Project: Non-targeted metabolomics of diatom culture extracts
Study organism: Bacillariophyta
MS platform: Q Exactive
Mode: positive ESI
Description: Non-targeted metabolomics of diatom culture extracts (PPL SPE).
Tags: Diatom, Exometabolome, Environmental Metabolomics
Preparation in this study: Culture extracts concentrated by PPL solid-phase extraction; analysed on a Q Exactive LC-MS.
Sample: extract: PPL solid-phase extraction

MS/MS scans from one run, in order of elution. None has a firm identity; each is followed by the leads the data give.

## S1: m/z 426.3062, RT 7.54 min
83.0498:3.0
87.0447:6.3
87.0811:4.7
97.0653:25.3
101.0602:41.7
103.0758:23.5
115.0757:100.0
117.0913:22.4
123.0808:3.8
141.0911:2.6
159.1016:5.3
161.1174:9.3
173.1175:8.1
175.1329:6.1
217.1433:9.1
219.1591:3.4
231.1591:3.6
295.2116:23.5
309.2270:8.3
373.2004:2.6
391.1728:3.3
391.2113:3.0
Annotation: C20H44NO8+; most likely C20H40O8 as [M+NH4]+. No structure assigned.
Peak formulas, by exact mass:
  295.2116 C14H31O6+
  217.1433 C11H21O4+
  175.1329 C9H19O3+
  173.1175 C9H17O3+
  161.1174 C8H17O3+
  159.1016 C8H15O3+
  117.0913 C6H13O2+
  115.0757 C6H11O2+
  103.0758 C5H11O2+
  101.0602 C5H9O2+
  97.0653 C6H9O+
  87.0811 C5H11O+
  87.0447 C4H7O2+

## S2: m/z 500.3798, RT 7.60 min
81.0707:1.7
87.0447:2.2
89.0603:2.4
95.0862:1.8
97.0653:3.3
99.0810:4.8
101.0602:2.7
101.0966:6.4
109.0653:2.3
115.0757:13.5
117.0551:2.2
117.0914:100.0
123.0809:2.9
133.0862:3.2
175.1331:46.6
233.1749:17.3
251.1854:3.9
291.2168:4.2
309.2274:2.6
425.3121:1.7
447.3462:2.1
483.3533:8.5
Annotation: [M+NH4]+ of C24H50O9, probably PPG (8), CC(O)COC(C)COC(C)COC(C)COC(C)COC(C)COC(C)COC(C)CO.
Chance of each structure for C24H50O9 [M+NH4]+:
  76% PPG (8), CC(O)COC(C)COC(C)COC(C)COC(C)COC(C)COC(C)COC(C)CO
  5% OCCCOCCCOCCCOCCCOCCCOCCCOCCCOCCCO
  4% CC(O)COC(C)COC(C)COC(C)COCC(C)OCC(C)OCC(C)OCC(C)O
  15% not listed
Peak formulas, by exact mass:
  483.3533 C24H51O9+ (NH3 lost)
  233.1749 C12H25O4+
  175.1331 C9H19O3+
  117.0914 C6H13O2+
  115.0757 C6H11O2+
  101.0966 C6H13O+
  99.0810 C6H11O+

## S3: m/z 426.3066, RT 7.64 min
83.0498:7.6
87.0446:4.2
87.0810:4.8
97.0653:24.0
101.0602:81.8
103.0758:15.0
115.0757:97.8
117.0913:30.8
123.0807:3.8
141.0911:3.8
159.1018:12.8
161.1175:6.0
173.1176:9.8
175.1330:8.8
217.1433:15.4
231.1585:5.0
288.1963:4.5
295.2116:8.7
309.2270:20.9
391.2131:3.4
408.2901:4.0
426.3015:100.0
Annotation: Small ions: 173.1176 C9H17O3+, 161.1175 C8H17O3+, 159.1018 C8H15O3+, 117.0913 C6H13O2+, 115.0757 C6H11O2+, 103.0758 C5H11O2+, 101.0602 C5H9O2+, 97.0653 C6H9O+, 83.0498 C5H7O+. Formula candidates: C20H44NO8+ (80% of fragment height). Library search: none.

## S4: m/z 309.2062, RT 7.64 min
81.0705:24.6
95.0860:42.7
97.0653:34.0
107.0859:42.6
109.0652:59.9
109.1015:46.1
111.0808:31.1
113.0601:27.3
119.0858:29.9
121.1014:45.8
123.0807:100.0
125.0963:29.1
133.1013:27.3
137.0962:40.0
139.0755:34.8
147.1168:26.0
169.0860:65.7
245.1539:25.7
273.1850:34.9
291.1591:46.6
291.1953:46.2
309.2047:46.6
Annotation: Ion formula C18H29O4+; adduct and structure open. This scan alone may not settle the call.
Peak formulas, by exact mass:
  309.2047 C18H29O4+ (precursor)
  273.1850 C18H25O2+ (2 H2O lost)
  245.1539 C16H21O2+ (C2H8O2 lost)
  169.0860 C9H13O3+
  147.1168 C11H15+
  139.0755 C8H11O2+
  137.0962 C9H13O+
  133.1013 C10H13+
  125.0963 C8H13O+
  119.0858 C9H11+
  113.0601 C6H9O2+
  111.0808 C7H11O+
  109.1015 C8H13+
  109.0652 C7H9O+
  107.0859 C8H11+
  97.0653 C6H9O+
  95.0860 C7H11+
  81.0705 C6H9+

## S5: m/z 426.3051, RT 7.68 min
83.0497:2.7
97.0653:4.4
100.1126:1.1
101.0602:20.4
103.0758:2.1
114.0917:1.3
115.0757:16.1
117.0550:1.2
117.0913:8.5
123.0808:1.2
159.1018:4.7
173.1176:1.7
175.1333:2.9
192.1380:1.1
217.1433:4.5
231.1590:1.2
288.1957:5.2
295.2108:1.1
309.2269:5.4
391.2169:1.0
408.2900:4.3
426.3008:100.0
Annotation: Small ions: 173.1176 C9H17O3+, 159.1018 C8H15O3+, 117.0913 C6H13O2+, 117.0550 C5H9O3+, 115.0757 C6H11O2+, 114.0917 C6H12NO+, 103.0758 C5H11O2+, 101.0602 C5H9O2+, 100.1126 C6H14N+, 97.0653 C6H9O+, 83.0497 C5H7O+. No confident formula. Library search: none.

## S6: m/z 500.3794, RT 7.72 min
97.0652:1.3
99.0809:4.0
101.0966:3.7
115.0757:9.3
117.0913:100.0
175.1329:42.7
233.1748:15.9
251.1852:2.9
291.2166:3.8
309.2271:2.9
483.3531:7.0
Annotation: [M+NH4]+ of C24H50O9, probably PPG (8), CC(O)COC(C)COC(C)COC(C)COC(C)COC(C)COC(C)COC(C)CO. Class: Organooxygen compounds.
Chance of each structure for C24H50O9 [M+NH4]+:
  77% PPG (8), CC(O)COC(C)COC(C)COC(C)COC(C)COC(C)COC(C)COC(C)CO
  5% OCCCOCCCOCCCOCCCOCCCOCCCOCCCOCCCO
  4% CC(O)COC(C)COC(C)COC(C)COCC(C)OCC(C)OCC(C)OCC(C)O
  14% not listed
Peak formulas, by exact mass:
  483.3531 C24H51O9+ (NH3 lost)
  233.1748 C12H25O4+
  175.1329 C9H19O3+
  117.0913 C6H13O2+
  115.0757 C6H11O2+

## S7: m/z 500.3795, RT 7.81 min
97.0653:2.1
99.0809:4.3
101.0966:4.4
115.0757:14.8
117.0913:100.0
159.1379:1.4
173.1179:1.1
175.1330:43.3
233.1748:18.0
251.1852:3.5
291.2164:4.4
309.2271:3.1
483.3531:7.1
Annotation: [M+NH4]+ of C24H50O9, probably PPG (8), CC(O)COC(C)COC(C)COC(C)COC(C)COC(C)COC(C)COC(C)CO.
Chance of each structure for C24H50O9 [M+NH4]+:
  77% PPG (8), CC(O)COC(C)COC(C)COC(C)COC(C)COC(C)COC(C)COC(C)CO
  5% OCCCOCCCOCCCOCCCOCCCOCCCOCCCOCCCO
  4% CC(O)COC(C)COC(C)COC(C)COCC(C)OCC(C)OCC(C)OCC(C)O
  14% not listed
Peak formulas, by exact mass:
  483.3531 C24H51O9+ (NH3 lost)
  233.1748 C12H25O4+
  175.1330 C9H19O3+
  117.0913 C6H13O2+
  115.0757 C6H11O2+
  101.0966 C6H13O+
  99.0809 C6H11O+

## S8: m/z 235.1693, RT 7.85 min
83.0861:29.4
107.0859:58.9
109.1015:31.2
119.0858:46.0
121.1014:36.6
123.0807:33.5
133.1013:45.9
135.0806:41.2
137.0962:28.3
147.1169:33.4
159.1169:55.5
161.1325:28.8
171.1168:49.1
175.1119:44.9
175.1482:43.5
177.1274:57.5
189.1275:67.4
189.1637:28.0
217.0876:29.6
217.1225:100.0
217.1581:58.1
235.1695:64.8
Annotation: Ion formula C15H23O2+; adduct and structure open.
Chance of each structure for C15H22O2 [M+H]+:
  29% Valerenic acid, CC(=CC1CCC(C)C2CCC(C)=C12)C(=O)O
  3% Curcumenone, CC(=O)CCC1C2CC(=C(C)C)C(=O)CC12C
  68% not listed
Peak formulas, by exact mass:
  235.1695 C15H23O2+ (precursor)
  189.1637 C14H21+ (CH2O2 lost)
  189.1275 C13H17O+ (C2H6O lost)
  177.1274 C12H17O+ (C3H6O lost)
  175.1482 C13H19+ (C2H4O2 lost)
  175.1119 C12H15O+ (C3H8O lost)
  171.1168 C13H15+ (C2H8O2 lost)
  161.1325 C12H17+ (C3H6O2 lost)
  159.1169 C12H15+ (C3H8O2 lost)
  147.1169 C11H15+ (C4H8O2 lost)
  137.0962 C9H13O+ (C6H10O lost)
  135.0806 C9H11O+
  133.1013 C10H13+
  119.0858 C9H11+
  109.1015 C8H13+
  107.0859 C8H11+
  83.0861 C6H11+

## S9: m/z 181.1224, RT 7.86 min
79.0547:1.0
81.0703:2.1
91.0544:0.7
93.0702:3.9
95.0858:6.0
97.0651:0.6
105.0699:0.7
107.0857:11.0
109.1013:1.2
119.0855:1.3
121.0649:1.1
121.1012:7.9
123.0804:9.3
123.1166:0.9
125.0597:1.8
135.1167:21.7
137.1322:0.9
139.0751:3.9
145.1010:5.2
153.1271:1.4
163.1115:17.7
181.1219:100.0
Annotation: [M+H]+ of C11H16O2, probably Dihydroactinidiolide, CC1(C)CCCC2(C)OC(=O)C=C12.
Chance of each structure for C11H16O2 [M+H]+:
  84% Dihydroactinidiolide, CC1(C)CCCC2(C)OC(=O)C=C12
  16% not listed
Peak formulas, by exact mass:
  181.1219 C11H17O2+ (precursor)
  163.1115 C11H15O+ (H2O lost)
  153.1271 C10H17O+ (CO lost)
  145.1010 C11H13+ (2 H2O lost)
  139.0751 C8H11O2+ (C3H6 lost)
  137.1322 C10H17+ (CO2 lost)
  135.1167 C10H15+ (CH2O2 lost)
  125.0597 C7H9O2+ (C4H8 lost)
  123.1166 C9H15+ (C2H2O2 lost)
  121.0649 C8H9O+ (C3H8O lost)
  119.0855 C9H11+ (C2H6O2 lost)
  109.1013 C8H13+ (C3H4O2 lost)
  107.0857 C8H11+ (C3H6O2 lost)
  95.0858 C7H11+ (C4H6O2 lost)
  93.0702 C7H9+ (C4H8O2 lost)
  81.0703 C6H9+
  79.0547 C6H7+

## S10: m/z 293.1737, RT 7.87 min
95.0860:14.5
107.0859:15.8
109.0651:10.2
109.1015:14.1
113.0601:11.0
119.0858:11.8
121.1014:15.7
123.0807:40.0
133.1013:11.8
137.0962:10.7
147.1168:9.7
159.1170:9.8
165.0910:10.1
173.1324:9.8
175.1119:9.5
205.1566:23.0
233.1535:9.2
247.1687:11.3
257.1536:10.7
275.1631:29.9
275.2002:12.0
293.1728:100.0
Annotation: Mass differences fit H2O to 275.1631, 2 H2O to 257.1536, CH2O2 to 247.1687, C6H10O4 to 147.1168. Small ions: 159.1170 C12H15+, 147.1168 C11H15+, 137.0962 C9H13O+, 133.1013 C10H13+, 119.0858 C9H11+, 113.0601 C6H9O2+, 109.1015 C8H13+, 109.0651 C7H9O+, 107.0859 C8H11+, 95.0860 C7H11+. No confident formula. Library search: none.

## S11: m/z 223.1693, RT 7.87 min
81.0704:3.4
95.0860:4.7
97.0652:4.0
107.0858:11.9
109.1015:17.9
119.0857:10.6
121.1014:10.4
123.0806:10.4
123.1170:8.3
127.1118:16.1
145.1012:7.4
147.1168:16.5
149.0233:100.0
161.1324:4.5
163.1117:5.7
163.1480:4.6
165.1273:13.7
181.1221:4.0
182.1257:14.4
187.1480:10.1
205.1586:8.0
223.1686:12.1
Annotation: Ion formula C14H23O2+; adduct and structure open.
Peak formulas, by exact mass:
  223.1686 C14H23O2+ (precursor)
  205.1586 C14H21O+ (H2O lost)
  187.1480 C14H19+ (2 H2O lost)
  165.1273 C11H17O+ (C3H6O lost)
  163.1480 C12H19+ (C2H4O2 lost)
  163.1117 C11H15O+ (C3H8O lost)
  161.1324 C12H17+ (C2H6O2 lost)
  147.1168 C11H15+ (C3H8O2 lost)
  145.1012 C11H13+ (C3H10O2 lost)
  127.1118 C8H15O+ (C6H8O lost)
  123.1170 C9H15+
  119.0857 C9H11+
  109.1015 C8H13+
  107.0858 C8H11+
  95.0860 C7H11+

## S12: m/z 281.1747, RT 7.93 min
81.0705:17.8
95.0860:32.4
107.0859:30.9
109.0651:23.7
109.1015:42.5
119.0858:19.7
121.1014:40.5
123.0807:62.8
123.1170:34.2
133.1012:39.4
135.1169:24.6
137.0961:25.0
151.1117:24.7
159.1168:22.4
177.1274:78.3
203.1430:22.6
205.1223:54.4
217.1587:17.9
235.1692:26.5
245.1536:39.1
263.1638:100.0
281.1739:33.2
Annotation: Ion formula C16H25O4+; adduct and structure open.
Peak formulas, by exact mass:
  281.1739 C16H25O4+ (precursor)
  245.1536 C16H21O2+ (2 H2O lost)
  235.1692 C15H23O2+ (CH2O2 lost)
  217.1587 C15H21O+ (CH2O2 + H2O lost)
  205.1223 C13H17O2+ (C3H8O2 lost)
  203.1430 C14H19O+ (C2H6O3 lost)
  177.1274 C12H17O+
  159.1168 C12H15+
  151.1117 C10H15O+
  137.0961 C9H13O+
  135.1169 C10H15+
  133.1012 C10H13+
  123.1170 C9H15+
  119.0858 C9H11+
  109.1015 C8H13+
  109.0651 C7H9O+
  107.0859 C8H11+
  95.0860 C7H11+
  81.0705 C6H9+

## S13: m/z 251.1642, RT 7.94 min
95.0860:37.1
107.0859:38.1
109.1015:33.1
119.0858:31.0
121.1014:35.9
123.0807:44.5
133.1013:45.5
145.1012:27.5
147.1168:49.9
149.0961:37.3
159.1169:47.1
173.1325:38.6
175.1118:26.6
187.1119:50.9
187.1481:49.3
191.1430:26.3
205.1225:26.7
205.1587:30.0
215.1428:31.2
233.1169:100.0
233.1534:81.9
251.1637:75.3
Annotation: C15H23O3+; most likely C15H22O3 as [M+H]+. No structure assigned.
Peak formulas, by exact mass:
  251.1637 C15H23O3+ (precursor)
  233.1534 C15H21O2+ (H2O lost)
  215.1428 C15H19O+ (2 H2O lost)
  205.1587 C14H21O+ (CH2O2 lost)
  205.1225 C13H17O2+ (C2H6O lost)
  191.1430 C13H19O+ (C2H4O2 lost)
  187.1481 C14H19+ (CH2O2 + H2O lost)
  187.1119 C13H15O+ (C2H8O2 lost)
  175.1118 C12H15O+ (C3H8O2 lost)
  173.1325 C13H17+ (C2H6O3 lost)
  159.1169 C12H15+ (C3H8O3 lost)
  149.0961 C10H13O+
  147.1168 C11H15+
  145.1012 C11H13+
  133.1013 C10H13+
  119.0858 C9H11+
  109.1015 C8H13+
  107.0859 C8H11+
  95.0860 C7H11+

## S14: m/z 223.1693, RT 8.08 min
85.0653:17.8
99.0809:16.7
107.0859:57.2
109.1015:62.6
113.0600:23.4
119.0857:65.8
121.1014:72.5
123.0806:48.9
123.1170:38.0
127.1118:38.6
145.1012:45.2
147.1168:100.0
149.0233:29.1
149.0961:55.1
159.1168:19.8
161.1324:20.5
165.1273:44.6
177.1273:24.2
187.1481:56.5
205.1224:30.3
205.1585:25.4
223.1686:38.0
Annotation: C14H23O2+; most likely C14H22O2 as [M+H]+. No structure assigned.
Peak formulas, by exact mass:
  223.1686 C14H23O2+ (precursor)
  205.1585 C14H21O+ (H2O lost)
  187.1481 C14H19+ (2 H2O lost)
  177.1273 C12H17O+ (C2H6O lost)
  165.1273 C11H17O+ (C3H6O lost)
  161.1324 C12H17+ (C2H6O2 lost)
  159.1168 C12H15+ (C2H8O2 lost)
  149.0961 C10H13O+ (C4H10O lost)
  147.1168 C11H15+ (C3H8O2 lost)
  145.1012 C11H13+ (C3H10O2 lost)
  127.1118 C8H15O+ (C6H8O lost)
  123.1170 C9H15+
  119.0857 C9H11+
  113.0600 C6H9O2+
  109.1015 C8H13+
  107.0859 C8H11+
  99.0809 C6H11O+
  85.0653 C5H9O+

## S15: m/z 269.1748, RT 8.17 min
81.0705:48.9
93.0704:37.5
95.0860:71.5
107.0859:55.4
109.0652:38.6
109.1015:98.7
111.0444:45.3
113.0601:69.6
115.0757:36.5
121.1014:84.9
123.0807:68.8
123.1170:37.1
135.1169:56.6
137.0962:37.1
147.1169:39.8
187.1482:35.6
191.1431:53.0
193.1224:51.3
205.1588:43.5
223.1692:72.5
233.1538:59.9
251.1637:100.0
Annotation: Ion formula C15H25O4+; adduct and structure open.
Peak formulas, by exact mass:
  233.1538 C15H21O2+ (2 H2O lost)
  223.1692 C14H23O2+ (CH2O2 lost)
  205.1588 C14H21O+ (CH2O2 + H2O lost)
  193.1224 C12H17O2+ (C3H8O2 lost)
  191.1431 C13H19O+ (C2H6O3 lost)
  187.1482 C14H19+ (CH6O4 lost)
  147.1169 C11H15+
  137.0962 C9H13O+
  135.1169 C10H15+
  123.1170 C9H15+
  115.0757 C6H11O2+
  113.0601 C6H9O2+
  111.0444 C6H7O2+
  109.1015 C8H13+
  109.0652 C7H9O+
  107.0859 C8H11+
  95.0860 C7H11+
  93.0704 C7H9+
  81.0705 C6H9+

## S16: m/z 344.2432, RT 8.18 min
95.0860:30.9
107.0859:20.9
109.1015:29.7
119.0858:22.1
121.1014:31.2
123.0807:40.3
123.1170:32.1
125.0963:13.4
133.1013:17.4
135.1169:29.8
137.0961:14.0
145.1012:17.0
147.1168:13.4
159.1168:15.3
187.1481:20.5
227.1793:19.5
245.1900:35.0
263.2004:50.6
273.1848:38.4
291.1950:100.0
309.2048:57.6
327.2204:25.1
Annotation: C18H34NO5+; most likely C18H30O5 as [M+NH4]+. No structure assigned.
Peak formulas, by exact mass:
  245.1900 C17H25O+ (CH9NO4 lost)
  227.1793 C17H23+
  187.1481 C14H19+
  159.1168 C12H15+
  147.1168 C11H15+
  145.1012 C11H13+
  137.0961 C9H13O+
  135.1169 C10H15+
  133.1013 C10H13+
  125.0963 C8H13O+
  123.1170 C9H15+
  119.0858 C9H11+
  109.1015 C8H13+
  107.0859 C8H11+
  95.0860 C7H11+

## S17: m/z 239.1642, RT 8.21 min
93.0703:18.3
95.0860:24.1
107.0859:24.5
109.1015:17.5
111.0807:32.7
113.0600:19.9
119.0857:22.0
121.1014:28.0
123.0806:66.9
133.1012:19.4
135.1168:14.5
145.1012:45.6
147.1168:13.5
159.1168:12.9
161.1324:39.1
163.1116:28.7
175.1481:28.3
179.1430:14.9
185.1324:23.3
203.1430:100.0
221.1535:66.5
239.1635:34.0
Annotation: C14H23O3+; most likely C14H22O3 as [M+H]+. No structure assigned.
Peak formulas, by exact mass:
  239.1635 C14H23O3+ (precursor)
  221.1535 C14H21O2+ (H2O lost)
  203.1430 C14H19O+ (2 H2O lost)
  185.1324 C14H17+ (3 H2O lost)
  179.1430 C12H19O+ (C2H4O2 lost)
  175.1481 C13H19+ (CH2O2 + H2O lost)
  163.1116 C11H15O+ (C3H8O2 lost)
  161.1324 C12H17+ (C2H6O3 lost)
  159.1168 C12H15+ (C2H8O3 lost)
  147.1168 C11H15+ (C3H8O3 lost)
  145.1012 C11H13+ (C3H10O3 lost)
  135.1168 C10H15+
  133.1012 C10H13+
  119.0857 C9H11+
  113.0600 C6H9O2+
  111.0807 C7H11O+
  109.1015 C8H13+
  107.0859 C8H11+
  95.0860 C7H11+
  93.0703 C7H9+

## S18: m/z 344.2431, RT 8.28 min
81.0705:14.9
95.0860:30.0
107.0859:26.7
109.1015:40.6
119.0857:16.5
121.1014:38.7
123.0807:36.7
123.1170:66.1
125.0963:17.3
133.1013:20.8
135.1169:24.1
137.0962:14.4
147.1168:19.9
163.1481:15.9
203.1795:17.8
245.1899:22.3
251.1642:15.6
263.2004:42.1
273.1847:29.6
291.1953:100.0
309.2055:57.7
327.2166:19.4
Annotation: C18H34NO5+; most likely C18H30O5 as [M+NH4]+. No structure assigned.
Peak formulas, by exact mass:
  327.2166 C18H31O5+ (NH3 lost)
  251.1642 C15H23O3+ (C3H11NO2 lost)
  245.1899 C17H25O+ (CH9NO4 lost)
  203.1795 C15H23+
  163.1481 C12H19+
  147.1168 C11H15+
  137.0962 C9H13O+
  135.1169 C10H15+
  133.1013 C10H13+
  125.0963 C8H13O+
  123.1170 C9H15+
  119.0857 C9H11+
  109.1015 C8H13+
  107.0859 C8H11+
  95.0860 C7H11+
  81.0705 C6H9+

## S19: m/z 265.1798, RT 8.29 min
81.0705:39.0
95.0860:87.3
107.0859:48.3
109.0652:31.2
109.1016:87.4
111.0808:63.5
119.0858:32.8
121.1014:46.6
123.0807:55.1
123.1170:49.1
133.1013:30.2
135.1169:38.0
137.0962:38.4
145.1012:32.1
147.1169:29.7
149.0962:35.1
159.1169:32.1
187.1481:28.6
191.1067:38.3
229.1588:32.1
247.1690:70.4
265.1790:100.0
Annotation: Mass differences fit H2O to 247.1690, 2 H2O to 229.1588. Small ions: 159.1169 C12H15+, 149.0962 C10H13O+, 147.1169 C11H15+, 145.1012 C11H13+, 137.0962 C9H13O+, 135.1169 C10H15+, 133.1013 C10H13+, 123.1170 C9H15+, 119.0858 C9H11+, 111.0808 C7H11O+, 109.1016 C8H13+, 109.0652 C7H9O+, 107.0859 C8H11+, 95.0860 C7H11+, 81.0705 C6H9+. No confident formula. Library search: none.

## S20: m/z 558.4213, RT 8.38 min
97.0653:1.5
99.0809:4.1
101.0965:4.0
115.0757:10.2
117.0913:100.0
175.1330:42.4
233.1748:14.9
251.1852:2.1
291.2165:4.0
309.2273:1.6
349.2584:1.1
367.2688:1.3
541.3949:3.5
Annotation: Tentatively PPG (9), CC(O)COC(C)COC(C)COC(C)COC(C)COC(C)COC(C)COC(C)COC(C)CO (C27H56O10, [M+NH4]+). Class: Organooxygen compounds.
Chance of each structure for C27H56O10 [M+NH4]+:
  67% PPG (9), CC(O)COC(C)COC(C)COC(C)COC(C)COC(C)COC(C)COC(C)COC(C)CO
  33% not listed
Peak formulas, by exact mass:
  233.1748 C12H25O4+
  175.1330 C9H19O3+
  117.0913 C6H13O2+
  115.0757 C6H11O2+
  101.0965 C6H13O+
  99.0809 C6H11O+

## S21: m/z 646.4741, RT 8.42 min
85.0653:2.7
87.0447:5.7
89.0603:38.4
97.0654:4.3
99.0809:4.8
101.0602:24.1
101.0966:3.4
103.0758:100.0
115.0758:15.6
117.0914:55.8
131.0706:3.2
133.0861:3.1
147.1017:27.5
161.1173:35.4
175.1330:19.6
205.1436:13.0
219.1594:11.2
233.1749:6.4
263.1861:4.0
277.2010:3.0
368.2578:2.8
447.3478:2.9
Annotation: C31H68NO12+; most likely C31H64O12 as [M+NH4]+. No structure assigned.
Peak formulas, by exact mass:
  263.1861 C13H27O5+
  233.1749 C12H25O4+
  219.1594 C11H23O4+
  205.1436 C10H21O4+
  175.1330 C9H19O3+
  161.1173 C8H17O3+
  147.1017 C7H15O3+
  117.0914 C6H13O2+
  115.0758 C6H11O2+
  103.0758 C5H11O2+
  101.0602 C5H9O2+
  99.0809 C6H11O+
  97.0654 C6H9O+
  89.0603 C4H9O2+
  87.0447 C4H7O2+

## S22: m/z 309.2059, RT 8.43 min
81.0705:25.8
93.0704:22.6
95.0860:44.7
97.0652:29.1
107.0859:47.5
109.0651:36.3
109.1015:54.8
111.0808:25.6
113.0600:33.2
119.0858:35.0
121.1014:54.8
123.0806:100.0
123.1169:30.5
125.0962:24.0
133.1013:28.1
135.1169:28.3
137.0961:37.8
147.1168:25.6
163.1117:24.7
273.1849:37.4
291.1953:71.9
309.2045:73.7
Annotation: Mass differences fit H2O to 291.1953, 2 H2O to 273.1849. Small ions: 147.1168 C11H15+, 137.0961 C9H13O+, 135.1169 C10H15+, 133.1013 C10H13+, 125.0962 C8H13O+, 123.1169 C9H15+, 119.0858 C9H11+, 113.0600 C6H9O2+, 111.0808 C7H11O+, 109.1015 C8H13+, 109.0651 C7H9O+, 107.0859 C8H11+, 97.0652 C6H9O+, 95.0860 C7H11+, 93.0704 C7H9+, 81.0705 C6H9+. No confident formula. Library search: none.
